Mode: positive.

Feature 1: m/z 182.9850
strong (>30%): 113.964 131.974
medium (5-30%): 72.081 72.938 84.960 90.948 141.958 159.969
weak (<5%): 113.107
Reads as inorganic or metal-containing ion. Retention time: 208 s.

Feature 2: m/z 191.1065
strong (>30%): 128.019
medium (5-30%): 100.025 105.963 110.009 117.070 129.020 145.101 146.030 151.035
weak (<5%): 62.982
Ion formula C12H15O2+; adduct and structure open. A better scan would help confirm this. Much of the strong signal is not assigned to this ion. Retention time: 208 s.

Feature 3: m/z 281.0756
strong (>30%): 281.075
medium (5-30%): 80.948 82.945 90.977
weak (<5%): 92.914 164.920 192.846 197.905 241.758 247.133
Reads as inorganic or metal-containing ion. A better scan would help confirm this. Retention time: 208 s.

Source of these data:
Species: Homo sapiens
Mass spectrometer: Q Exactive
Material: blood plasma
Data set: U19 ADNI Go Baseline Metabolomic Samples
Tags: plasma
MassIVE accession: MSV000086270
